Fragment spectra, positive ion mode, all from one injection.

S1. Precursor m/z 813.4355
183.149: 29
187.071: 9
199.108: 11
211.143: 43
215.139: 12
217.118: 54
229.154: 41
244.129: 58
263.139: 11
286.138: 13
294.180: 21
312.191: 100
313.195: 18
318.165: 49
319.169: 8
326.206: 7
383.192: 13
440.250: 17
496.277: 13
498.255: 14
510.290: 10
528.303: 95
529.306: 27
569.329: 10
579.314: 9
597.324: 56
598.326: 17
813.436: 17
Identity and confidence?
Ion C36H61N8O13+, likely [M+H]+ of C36H60N8O13; structure open. Eluted at 4.6 min.
Peaks: 813.436 = C36H61N8O13+ (precursor); 326.206 = C16H28N3O4+; 294.180 = C15H24N3O3+; 286.138 = C12H20N3O5+; 263.139 = C14H19N2O3+; 229.154 = C11H21N2O3+; 215.139 = C10H19N2O3+; 211.143 = C11H19N2O2+; 199.108 = C9H15N2O3+; 187.071 = C7H11N2O4+; 183.149 = C10H19N2O+

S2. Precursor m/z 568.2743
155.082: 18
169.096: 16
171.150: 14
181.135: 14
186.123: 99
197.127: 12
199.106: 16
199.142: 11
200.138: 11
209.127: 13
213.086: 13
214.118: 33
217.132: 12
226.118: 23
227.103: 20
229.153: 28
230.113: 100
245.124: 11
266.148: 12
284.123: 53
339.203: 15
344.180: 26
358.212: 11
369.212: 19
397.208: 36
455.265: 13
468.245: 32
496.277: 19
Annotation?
Low-mass fragments fit 171.150 C9H19N2O+. Eluted at 5.0 min.

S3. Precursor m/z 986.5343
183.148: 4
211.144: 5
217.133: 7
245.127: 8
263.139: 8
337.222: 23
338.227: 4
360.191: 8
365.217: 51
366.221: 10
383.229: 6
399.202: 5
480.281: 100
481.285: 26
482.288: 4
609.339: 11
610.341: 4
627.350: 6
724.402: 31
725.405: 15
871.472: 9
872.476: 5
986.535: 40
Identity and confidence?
[M+H]+ of C51H71N9O11; a weak lead is CCC(C)C(NC(=O)C1CCCN1C(=O)CNC(=O)C1CCCN1C(=O)C(Cc1ccccc1)NC(=O)C1CCCN1C(=O)C(Cc1ccc(O)cc1)NC(=O)C(N)C(C)C)C(=O)N1CCCC1C(=O)O or something close to it. Likely class: Carboxylic acids and derivatives. Eluted at 5.1 min.
Candidates for C51H71N9O11 [M+H]+, with the chance of each: CCC(C)C(NC(=O)C1CCCN1C(=O)CNC(=O)C1CCCN1C(=O)C(Cc1ccccc1)NC(=O)C1CCCN1C(=O)C(Cc1ccc(O)cc1)NC(=O)C(N)C(C)C)C(=O)N1CCCC1C(=O)O 0.53; CC(C)CC(NC(=O)C1CCCN1C(=O)CNC(=O)C1CCCN1C(=O)C(Cc1ccccc1)NC(=O)C1CCCN1C(=O)C(Cc1ccc(O)cc1)NC(=O)C(N)C(C)C)C(=O)N1CCCC1C(=O)O (in silico) 0.03; other 0.44
Peaks: 986.535 = C51H72N9O11+ (precursor); 263.139 = C14H19N2O3+; 245.127 = C14H17N2O2+; 217.133 = C13H17N2O+; 211.144 = C11H19N2O2+; 183.148 = C10H19N2O+

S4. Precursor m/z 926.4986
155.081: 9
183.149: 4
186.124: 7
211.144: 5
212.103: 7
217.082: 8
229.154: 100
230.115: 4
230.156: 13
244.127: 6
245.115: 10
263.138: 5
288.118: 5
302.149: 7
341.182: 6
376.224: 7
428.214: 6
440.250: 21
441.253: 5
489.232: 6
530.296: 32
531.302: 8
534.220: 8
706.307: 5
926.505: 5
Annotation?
Ion C45H68N9O12+, likely [M+H]+ of C45H67N9O12; structure open. This scan alone may not settle the call. Eluted at 4.8 min.
Peaks: 926.505 = C45H68N9O12+ (precursor); 706.307 = C36H44N5O10+; 302.149 = C16H20N3O3+; 263.138 = C14H19N2O3+; 245.115 = C11H13N6O+; 230.115 = C10H12N7+; 229.154 = C11H21N2O3+; 212.103 = C9H14N3O3+; 211.144 = C11H19N2O2+; 186.124 = C8H16N3O2+; 183.149 = C10H19N2O+; 155.081 = C7H11N2O2+

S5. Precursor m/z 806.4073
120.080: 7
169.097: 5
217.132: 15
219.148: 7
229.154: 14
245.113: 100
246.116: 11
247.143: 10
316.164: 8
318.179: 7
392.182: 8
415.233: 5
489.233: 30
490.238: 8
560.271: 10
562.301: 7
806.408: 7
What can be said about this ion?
[M+H]+ of C41H55N7O10; a weak lead is CC(NC(=O)C(NC(=O)C(N)Cc1ccccc1)C(C)C)C(=O)N1CCCC1C(=O)NC(Cc1ccccc1)C(=O)N1CCCC1C(=O)NC(CCC(=O)O)C(=O)O or something close to it. Likely class: Carboxylic acids and derivatives. Eluted at 4.8 min.
Candidates for C41H55N7O10 [M+H]+, with the chance of each: CC(NC(=O)C(NC(=O)C(N)Cc1ccccc1)C(C)C)C(=O)N1CCCC1C(=O)NC(Cc1ccccc1)C(=O)N1CCCC1C(=O)NC(CCC(=O)O)C(=O)O 0.60; other 0.40
Peaks: 806.408 = C41H56N7O10+ (precursor); 560.271 = C27H38N5O8+; 489.233 = C24H33N4O7+; 316.164 = C17H22N3O3+; 247.143 = C14H19N2O2+; 229.154 = C11H21N2O3+; 219.148 = C13H19N2O+; 217.132 = C13H17N2O+; 169.097 = C8H13N2O2+; 120.080 = C8H10N+

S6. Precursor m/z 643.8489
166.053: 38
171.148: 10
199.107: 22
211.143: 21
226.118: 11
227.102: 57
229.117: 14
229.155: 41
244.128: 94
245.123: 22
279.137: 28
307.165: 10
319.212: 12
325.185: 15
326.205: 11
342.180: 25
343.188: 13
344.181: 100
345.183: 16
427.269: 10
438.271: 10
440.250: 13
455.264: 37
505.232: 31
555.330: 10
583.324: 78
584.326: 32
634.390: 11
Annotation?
No annotation. Eluted at 5.0 min.

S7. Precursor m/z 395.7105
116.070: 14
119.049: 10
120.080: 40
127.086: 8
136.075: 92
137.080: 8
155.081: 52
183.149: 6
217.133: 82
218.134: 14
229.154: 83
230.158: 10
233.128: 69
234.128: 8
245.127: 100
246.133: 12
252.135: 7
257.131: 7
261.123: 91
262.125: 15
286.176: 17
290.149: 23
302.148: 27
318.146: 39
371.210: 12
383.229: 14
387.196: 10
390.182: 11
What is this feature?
Low-mass fragments fit 120.080 C8H10N+, 116.070 C5H10NO2+. Eluted at 5.0 min.

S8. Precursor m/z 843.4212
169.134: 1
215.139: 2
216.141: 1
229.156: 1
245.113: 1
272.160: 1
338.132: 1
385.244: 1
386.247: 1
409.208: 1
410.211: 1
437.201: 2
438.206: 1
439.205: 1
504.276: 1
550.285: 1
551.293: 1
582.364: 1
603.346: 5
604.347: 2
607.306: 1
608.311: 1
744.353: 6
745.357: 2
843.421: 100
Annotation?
Ion C38H60N8NaO12+, likely [M+Na]+ of C38H60N8O12; structure open. This ion alone may not settle the call. Eluted at 5.5 min.
Peaks: 843.421 = C38H60N8NaO12+ (precursor); 229.156 = C14H22NaO+; 215.139 = C10H19N2O3+; 169.134 = C9H17N2O+

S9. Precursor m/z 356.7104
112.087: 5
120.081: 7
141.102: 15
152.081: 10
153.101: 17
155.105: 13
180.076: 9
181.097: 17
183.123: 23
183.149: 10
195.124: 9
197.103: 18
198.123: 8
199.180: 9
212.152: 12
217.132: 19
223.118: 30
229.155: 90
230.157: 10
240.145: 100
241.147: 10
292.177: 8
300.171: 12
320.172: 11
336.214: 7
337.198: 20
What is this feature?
Low-mass fragments fit 152.081 C7H10N3O+, 120.081 C8H10N+. Eluted at 4.7 min.

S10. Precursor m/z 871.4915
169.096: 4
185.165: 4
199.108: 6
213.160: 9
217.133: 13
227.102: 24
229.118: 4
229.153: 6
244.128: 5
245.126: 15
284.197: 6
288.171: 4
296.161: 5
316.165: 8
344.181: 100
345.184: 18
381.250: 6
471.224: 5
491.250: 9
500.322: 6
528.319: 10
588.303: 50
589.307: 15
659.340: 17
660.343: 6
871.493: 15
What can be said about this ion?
Ion C43H67N8O11+, likely [M+H]+ of C43H66N8O11; structure open. Eluted at 5.0 min.
Peaks: 871.493 = C43H67N8O11+ (precursor); 316.165 = C17H22N3O3+; 288.171 = C16H22N3O2+; 284.197 = C14H26N3O3+; 244.128 = C10H18N3O4+; 229.153 = C11H21N2O3+; 229.118 = C10H17N2O4+; 217.133 = C13H17N2O+; 213.160 = C11H21N2O2+; 199.108 = C9H15N2O3+; 185.165 = C10H21N2O+; 169.096 = C8H13N2O2+

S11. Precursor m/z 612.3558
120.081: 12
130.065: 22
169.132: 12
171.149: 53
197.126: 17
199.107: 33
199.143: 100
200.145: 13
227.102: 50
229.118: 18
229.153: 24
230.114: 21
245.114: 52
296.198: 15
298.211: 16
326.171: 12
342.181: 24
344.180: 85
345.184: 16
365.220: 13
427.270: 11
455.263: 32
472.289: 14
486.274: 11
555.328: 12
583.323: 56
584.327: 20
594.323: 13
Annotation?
Low-mass fragments fit 171.149 C9H19N2O+, 130.065 C9H8N+, 120.081 C8H10N+. Eluted at 5.2 min.

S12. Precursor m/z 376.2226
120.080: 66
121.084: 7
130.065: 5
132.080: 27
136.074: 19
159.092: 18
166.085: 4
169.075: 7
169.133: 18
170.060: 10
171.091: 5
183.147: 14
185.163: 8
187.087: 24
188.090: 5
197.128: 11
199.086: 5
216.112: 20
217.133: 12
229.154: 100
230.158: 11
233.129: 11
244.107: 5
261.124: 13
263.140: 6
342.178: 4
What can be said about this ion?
Ion C20H30N3O4+, likely [M+H]+ of C20H29N3O4; structure open. Eluted at 4.7 min.
Peaks: 263.140 = C14H19N2O3+; 261.124 = C14H17N2O3+; 244.107 = C13H14N3O2+; 233.129 = C13H17N2O2+; 229.154 = C11H21N2O3+; 217.133 = C13H17N2O+; 216.112 = C12H14N3O+; 199.086 = C12H11N2O+; 197.128 = C10H17N2O2+; 187.087 = C11H11N2O+; 185.163 = C10H21N2O+; 171.091 = C11H11N2+; 170.060 = C11H8NO+; 169.133 = C9H17N2O+; 169.075 = C11H9N2+; 159.092 = C10H11N2+; 132.080 = C9H10N+; 130.065 = C9H8N+; 120.080 = C8H10N+

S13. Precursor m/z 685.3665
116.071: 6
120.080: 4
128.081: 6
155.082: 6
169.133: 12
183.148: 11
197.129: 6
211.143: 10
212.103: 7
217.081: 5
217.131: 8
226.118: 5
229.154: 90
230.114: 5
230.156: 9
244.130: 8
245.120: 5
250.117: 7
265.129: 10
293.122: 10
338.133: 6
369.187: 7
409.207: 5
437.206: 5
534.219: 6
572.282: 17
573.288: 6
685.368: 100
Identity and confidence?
Low-mass fragments fit 169.133 C9H17N2O+, 128.081 C5H10N3O+, 120.080 C8H10N+, 116.071 C5H10NO2+. Eluted at 5.0 min.

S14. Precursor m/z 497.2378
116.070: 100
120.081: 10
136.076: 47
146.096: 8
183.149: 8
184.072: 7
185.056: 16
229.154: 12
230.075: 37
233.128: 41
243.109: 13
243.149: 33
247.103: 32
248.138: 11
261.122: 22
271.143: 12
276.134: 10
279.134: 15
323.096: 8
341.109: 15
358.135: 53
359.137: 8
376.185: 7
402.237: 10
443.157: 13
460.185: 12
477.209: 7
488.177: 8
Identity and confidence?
Low-mass fragments fit 146.096 C10H12N+, 136.076 C8H10NO+, 120.081 C8H10N+, 116.070 C5H10NO2+. Eluted at 5.2 min.

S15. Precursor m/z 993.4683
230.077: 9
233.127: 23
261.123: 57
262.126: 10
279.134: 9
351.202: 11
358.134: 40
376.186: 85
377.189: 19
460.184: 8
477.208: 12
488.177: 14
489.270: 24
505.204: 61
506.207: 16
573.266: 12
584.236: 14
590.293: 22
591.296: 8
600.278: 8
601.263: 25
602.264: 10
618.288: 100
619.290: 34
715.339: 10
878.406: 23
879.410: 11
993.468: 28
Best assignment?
Ion C47H65N10O14+, likely [M+H]+ of C47H64N10O14; structure open. Eluted at 5.1 min.
Peaks: 993.468 = C47H65N10O14+ (precursor); 261.123 = C14H17N2O3+; 233.127 = C13H17N2O2+

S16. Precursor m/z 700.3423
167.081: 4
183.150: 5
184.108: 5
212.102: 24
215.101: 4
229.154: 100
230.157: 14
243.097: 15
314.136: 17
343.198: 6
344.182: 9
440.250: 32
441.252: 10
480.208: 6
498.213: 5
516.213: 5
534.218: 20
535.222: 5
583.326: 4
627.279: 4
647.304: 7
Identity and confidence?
Unknown. Eluted at 5.5 min.

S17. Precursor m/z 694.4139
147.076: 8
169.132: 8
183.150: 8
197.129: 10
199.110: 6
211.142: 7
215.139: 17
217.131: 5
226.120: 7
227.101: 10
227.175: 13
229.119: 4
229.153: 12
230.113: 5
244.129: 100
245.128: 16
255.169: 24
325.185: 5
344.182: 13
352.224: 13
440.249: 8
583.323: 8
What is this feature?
Ion C33H56N7O9+, likely [M+H]+ of C33H55N7O9; structure open. Eluted at 5.2 min.
Peaks: 583.323 = C30H43N6O6+; 440.249 = C20H34N5O6+; 255.169 = C13H23N2O3+; 245.128 = C14H17N2O2+; 230.113 = C9H16N3O4+; 229.153 = C11H21N2O3+; 227.175 = C12H23N2O2+; 227.101 = C10H15N2O4+; 215.139 = C10H19N2O3+; 197.129 = C10H17N2O2+; 169.132 = C9H17N2O+; 147.076 = C5H11N2O3+

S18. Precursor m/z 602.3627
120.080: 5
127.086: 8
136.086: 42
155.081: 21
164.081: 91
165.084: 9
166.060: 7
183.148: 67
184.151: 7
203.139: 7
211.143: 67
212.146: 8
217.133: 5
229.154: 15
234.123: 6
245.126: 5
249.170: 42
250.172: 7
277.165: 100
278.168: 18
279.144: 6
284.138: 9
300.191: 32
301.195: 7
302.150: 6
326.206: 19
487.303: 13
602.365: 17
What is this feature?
Low-mass fragments fit 136.086 C7H10N3+, 120.080 C8H10N+. Eluted at 4.7 min.

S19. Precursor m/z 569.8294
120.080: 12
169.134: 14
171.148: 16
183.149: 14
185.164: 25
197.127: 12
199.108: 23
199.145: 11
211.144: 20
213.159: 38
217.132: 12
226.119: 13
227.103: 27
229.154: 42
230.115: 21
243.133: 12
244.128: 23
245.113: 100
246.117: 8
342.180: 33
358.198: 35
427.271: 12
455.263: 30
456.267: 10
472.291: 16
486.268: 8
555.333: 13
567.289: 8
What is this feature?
Low-mass fragments fit 169.134 C9H17N2O+, 120.080 C8H10N+. Eluted at 5.2 min.

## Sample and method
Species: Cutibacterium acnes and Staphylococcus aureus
MS platform: maXis
Sample: strain: KPA171202 and JE2; setting: anaerobic culture; method: C18 reversed phase, ESI positive, maXis Q-TOF; material: culture supernatant XAD16 extract; medium: BHI liquid medium; treatment: coculture
Title: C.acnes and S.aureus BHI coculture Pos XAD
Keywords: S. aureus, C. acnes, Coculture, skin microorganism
